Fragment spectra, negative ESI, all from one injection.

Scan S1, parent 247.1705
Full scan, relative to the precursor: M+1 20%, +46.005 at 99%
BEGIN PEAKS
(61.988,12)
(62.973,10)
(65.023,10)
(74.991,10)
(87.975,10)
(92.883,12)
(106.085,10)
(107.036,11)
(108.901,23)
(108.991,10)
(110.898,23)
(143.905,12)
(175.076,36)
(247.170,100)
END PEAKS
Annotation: Composition C16H23O2-; not identified further. This scan alone may not settle the call. Elutes at 1318 s. CE 35.

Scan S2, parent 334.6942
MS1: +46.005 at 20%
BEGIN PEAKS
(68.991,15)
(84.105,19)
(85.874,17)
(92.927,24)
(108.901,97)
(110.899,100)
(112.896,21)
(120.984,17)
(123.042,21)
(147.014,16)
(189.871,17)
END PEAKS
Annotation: Likely inorganic or metal-containing ion. Estimated probability 0.80. Elutes at 1319 s. CE 35.

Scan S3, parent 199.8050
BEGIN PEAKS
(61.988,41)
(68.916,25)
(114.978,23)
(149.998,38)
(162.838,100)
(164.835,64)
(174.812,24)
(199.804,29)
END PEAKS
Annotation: Likely inorganic or metal-containing ion. Estimated probability 0.80. Elutes at 1319 s. CE 35.

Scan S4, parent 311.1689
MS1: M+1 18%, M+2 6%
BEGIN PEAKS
(54.925,7)
(56.934,7)
(56.939,7)
(183.012,49) (C8H7O3S-)
(184.019,7) (C8H8O3S-•)
(207.873,7)
(218.861,6)
(264.315,8)
(311.168,100) (precursor)
END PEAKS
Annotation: Tentative composition C17H27O3S-. Estimated probability 0.55. Elutes at 1320 s. CE 35.
Possible structures for C17H28O3S [M-H]- (probability): 4-undecan-3-ylbenzenesulfonic acid, CCCCCCCCC(CC)c1ccc(S(=O)(=O)O)cc1: 0.16; C11-LAS, CCCCCCC(CCCC)c1ccc(S(=O)(=O)O)cc1: 0.06; 4-undecylbenzenesulfonic acid, CCCCCCCCCCCc1ccc(S(=O)(=O)O)cc1: 0.05; 4-undecan-2-ylbenzenesulfonic acid, CCCCCCCCCC(C)c1ccc(S(=O)(=O)O)cc1: 0.04; not listed: 0.69

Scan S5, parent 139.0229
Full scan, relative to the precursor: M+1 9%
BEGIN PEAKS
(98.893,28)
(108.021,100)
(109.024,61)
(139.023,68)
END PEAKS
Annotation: Composition C6H4NO3-; not identified further. What was isolated is the M+1 isotope of that ion. Elutes at 1322 s. CE 35.

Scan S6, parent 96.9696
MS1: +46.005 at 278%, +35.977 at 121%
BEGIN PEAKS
(50.916,13)
(60.993,100) (CHO3-)
(63.495,14)
(65.317,15)
(67.086,15)
(68.777,17)
(90.148,15)
END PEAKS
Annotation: Tentative composition CH2ClO3-. This scan alone may not settle the call. Estimated probability 0.88. Elutes at 1323 s. CE 35.

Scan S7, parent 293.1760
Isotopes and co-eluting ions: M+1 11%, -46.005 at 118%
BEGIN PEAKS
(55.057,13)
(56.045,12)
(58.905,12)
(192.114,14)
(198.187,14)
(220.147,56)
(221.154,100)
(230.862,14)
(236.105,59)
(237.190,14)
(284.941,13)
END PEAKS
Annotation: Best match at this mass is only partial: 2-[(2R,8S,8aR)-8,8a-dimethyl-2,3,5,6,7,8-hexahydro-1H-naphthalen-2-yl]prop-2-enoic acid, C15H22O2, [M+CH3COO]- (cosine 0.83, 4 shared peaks). Formula candidates: C17H25O4- 0.80. Elutes at 1324 s. CE 35.

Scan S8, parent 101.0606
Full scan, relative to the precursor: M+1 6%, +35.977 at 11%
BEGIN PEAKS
(59.014,100) (C2H3O2-)
(60.017,22)
(70.594,14)
(76.331,14)
(83.193,15)
(94.333,14)
(96.158,15)
(101.060,38) (precursor)
END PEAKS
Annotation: C5H9O2-; most likely C5H10O2 as [M-H]-. No structure assigned. Estimated probability 0.78. Elutes at 1325 s. CE 35.
Possible structures for C5H10O2 [M-H]- (probability): Propyl acetate, CCCOC(C)=O: 0.14; Isopropyl acetate, CC(=O)OC(C)C: 0.11; not listed: 0.75

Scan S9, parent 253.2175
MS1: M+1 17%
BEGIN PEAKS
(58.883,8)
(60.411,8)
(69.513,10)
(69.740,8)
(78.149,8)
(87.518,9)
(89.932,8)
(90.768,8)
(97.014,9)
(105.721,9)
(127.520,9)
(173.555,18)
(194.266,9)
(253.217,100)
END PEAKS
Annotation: Tentative composition C16H29O2-. This scan alone may not settle the call. Elutes at 1325 s. CE 35.

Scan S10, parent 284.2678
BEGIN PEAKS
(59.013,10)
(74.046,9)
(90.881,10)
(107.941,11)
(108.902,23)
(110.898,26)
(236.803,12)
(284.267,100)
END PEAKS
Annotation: Tentative composition C18H35O2-. What was isolated is the M+1 isotope of that ion. Elutes at 1325 s. CE 35.

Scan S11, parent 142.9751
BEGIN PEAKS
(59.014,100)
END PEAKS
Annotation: Tentative composition C2H4ClO5-. Another ion of the same compound would help confirm this. Estimated probability 0.77. The spectrum may be mixed. Elutes at 1327 s. CE 35.

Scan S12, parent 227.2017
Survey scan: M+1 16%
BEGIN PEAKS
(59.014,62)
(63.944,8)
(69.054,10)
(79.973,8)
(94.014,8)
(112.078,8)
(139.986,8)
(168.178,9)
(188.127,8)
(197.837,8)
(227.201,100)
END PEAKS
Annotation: C14H27O2-; most likely C14H28O2 as [M-H]-. No structure assigned. Elutes at 1327 s. CE 35.

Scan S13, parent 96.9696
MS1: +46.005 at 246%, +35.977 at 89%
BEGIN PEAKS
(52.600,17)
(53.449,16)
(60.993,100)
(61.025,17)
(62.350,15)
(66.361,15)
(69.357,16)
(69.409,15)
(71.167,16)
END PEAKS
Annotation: Tentative composition CH2ClO3-. This scan alone may not settle the call. Much of the strong signal is not assigned to this ion. Elutes at 1327 s. CE 35.

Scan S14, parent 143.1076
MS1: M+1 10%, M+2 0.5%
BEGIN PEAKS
(59.014,100) (C2H3O2-)
(143.107,46) (precursor)
END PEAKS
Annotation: C8H15O2-; most likely C8H16O2 as [M-H]-. No structure assigned. This scan alone may not settle the call. Estimated probability 0.75. Elutes at 1328 s. CE 35.
Possible structures for C8H16O2 [M-H]- (probability): Hexyl acetate, CCCCCCOC(C)=O: 0.22; not listed: 0.78

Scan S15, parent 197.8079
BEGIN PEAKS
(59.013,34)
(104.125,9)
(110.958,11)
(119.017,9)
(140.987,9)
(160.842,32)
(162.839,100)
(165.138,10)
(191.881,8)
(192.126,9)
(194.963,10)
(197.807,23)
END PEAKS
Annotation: Likely inorganic or metal-containing ion. Estimated probability 0.80. Elutes at 1328 s. CE 35.

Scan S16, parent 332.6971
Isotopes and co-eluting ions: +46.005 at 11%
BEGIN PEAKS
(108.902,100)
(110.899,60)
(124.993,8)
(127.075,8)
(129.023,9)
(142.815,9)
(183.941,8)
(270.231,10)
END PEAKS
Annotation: Likely inorganic or metal-containing ion. Estimated probability 0.65. Elutes at 1329 s. CE 35.

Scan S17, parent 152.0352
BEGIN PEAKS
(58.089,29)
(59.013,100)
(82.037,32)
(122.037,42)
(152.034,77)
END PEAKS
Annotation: C7H6NO3-; most likely C7H7NO3 as [M-H]-. No structure assigned. Elutes at 1329 s. CE 35.

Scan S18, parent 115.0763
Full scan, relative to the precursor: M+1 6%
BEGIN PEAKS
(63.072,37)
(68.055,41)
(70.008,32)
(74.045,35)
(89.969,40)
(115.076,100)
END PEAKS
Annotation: Tentative composition C6H11O2-. This scan alone may not settle the call. Much of the strong signal is not assigned to this ion. Elutes at 1330 s. CE 35.

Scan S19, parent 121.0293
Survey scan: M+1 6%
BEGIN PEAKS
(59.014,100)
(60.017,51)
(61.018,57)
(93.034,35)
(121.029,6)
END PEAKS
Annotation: C7H5O2-; most likely C7H6O2 as [M-H]-. No structure assigned. Elutes at 1330 s. CE 35.

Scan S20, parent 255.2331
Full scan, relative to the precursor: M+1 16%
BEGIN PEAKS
(56.433,2)
(57.430,2)
(59.014,43) (C2H3O2-)
(59.172,2)
(76.177,2)
(80.209,2)
(105.653,2)
(110.830,2)
(153.676,2)
(154.754,2)
(181.240,2)
(224.775,2)
(255.233,100) (precursor)
END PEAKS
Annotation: C16H31O2-; most likely C16H32O2 as [M-H]-. No structure assigned. This scan alone may not settle the call. Estimated probability 0.74. Elutes at 1332 s. CE 35.
Possible structures for C16H32O2 [M-H]- (probability): Tetradecyl acetate, CCCCCCCCCCCCCCOC(C)=O: 0.22; tetradecan-2-yl acetate, CCCCCCCCCCCCC(C)OC(C)=O: 0.05; tetradecan-6-yl acetate, CCCCCCCCC(CCCCC)OC(C)=O: 0.04; tetradecan-7-yl acetate, CCCCCCCC(CCCCCC)OC(C)=O: 0.03; not listed: 0.66

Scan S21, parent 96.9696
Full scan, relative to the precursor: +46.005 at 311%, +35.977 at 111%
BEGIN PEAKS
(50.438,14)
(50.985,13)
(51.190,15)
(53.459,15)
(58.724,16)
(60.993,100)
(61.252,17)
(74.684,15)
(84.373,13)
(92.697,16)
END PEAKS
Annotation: Tentative composition CH2ClO3-. This scan alone may not settle the call. Much of the strong signal is not assigned to this ion. Elutes at 1332 s. CE 35.

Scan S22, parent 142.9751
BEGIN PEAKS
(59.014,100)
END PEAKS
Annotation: Tentative composition C2H4ClO5-. Another ion of the same compound would help confirm this. Estimated probability 0.72. The spectrum may be mixed. Elutes at 1333 s. CE 35.

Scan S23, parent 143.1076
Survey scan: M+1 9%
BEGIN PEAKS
(59.014,100) (C2H3O2-)
(143.107,43) (precursor)
END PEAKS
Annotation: C8H15O2-; most likely C8H16O2 as [M-H]-. No structure assigned. This scan alone may not settle the call. Estimated probability 0.76. Elutes at 1335 s. CE 35.
Possible structures for C8H16O2 [M-H]- (probability): Hexyl acetate, CCCCCCOC(C)=O: 0.22; not listed: 0.78

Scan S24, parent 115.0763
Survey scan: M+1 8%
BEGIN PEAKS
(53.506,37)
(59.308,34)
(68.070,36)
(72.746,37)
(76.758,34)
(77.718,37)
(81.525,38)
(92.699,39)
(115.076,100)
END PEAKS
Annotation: Tentative composition C6H11O2-. This scan alone may not settle the call. Much of the strong signal is not assigned to this ion. Elutes at 1335 s. CE 35.

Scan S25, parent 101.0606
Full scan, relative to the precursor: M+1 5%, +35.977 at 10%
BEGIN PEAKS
(55.905,10)
(59.014,100) (C2H3O2-)
(96.099,11)
(101.060,23) (precursor)
END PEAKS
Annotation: Tentative composition C5H9O2-. Estimated probability 0.89. Elutes at 1336 s. CE 35.

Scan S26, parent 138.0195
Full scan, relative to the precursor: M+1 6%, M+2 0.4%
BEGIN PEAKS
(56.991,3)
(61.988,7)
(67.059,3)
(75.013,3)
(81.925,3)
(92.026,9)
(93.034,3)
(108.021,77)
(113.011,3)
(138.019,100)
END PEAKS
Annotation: C6H4NO3-; most likely C6H5NO3 as [M-H]-. No structure assigned. Elutes at 1337 s. CE 35.

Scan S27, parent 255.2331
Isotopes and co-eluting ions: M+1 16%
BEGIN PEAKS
(59.014,45) (C2H3O2-)
(79.884,2)
(96.957,2)
(171.941,2)
(174.817,2)
(255.233,100) (precursor)
END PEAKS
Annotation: C16H31O2-; most likely C16H32O2 as [M-H]-. No structure assigned. Estimated probability 0.74. Elutes at 1337 s. CE 35.
Possible structures for C16H32O2 [M-H]- (probability): tetradecan-2-yl acetate, CCCCCCCCCCCCC(C)OC(C)=O: 0.07; tetradecan-6-yl acetate, CCCCCCCCC(CCCCC)OC(C)=O: 0.06; Tetradecyl acetate, CCCCCCCCCCCCCCOC(C)=O: 0.06; tetradecan-7-yl acetate, CCCCCCCC(CCCCCC)OC(C)=O: 0.05; not listed: 0.76

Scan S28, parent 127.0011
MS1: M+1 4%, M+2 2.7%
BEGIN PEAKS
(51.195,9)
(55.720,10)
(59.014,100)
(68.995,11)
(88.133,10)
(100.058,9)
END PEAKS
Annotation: Tentative composition C3H2F3O2-. This scan alone may not settle the call. Much of the strong signal is not assigned to this ion. Elutes at 1338 s. CE 35.

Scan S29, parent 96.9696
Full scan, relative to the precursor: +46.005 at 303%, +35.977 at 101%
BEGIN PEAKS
(60.993,100) (CHO3-)
(70.052,17)
(78.966,23)
END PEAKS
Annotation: Tentative composition CH2ClO3-. This scan alone may not settle the call. Estimated probability 0.88. Elutes at 1338 s. CE 35.

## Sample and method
Organism or sample type: Vibrio cholerae
Acquired on: Thermo Fusion Orbitrap
Method: hilic neg
Material: bacterial cells
Strain: N16961 background
Run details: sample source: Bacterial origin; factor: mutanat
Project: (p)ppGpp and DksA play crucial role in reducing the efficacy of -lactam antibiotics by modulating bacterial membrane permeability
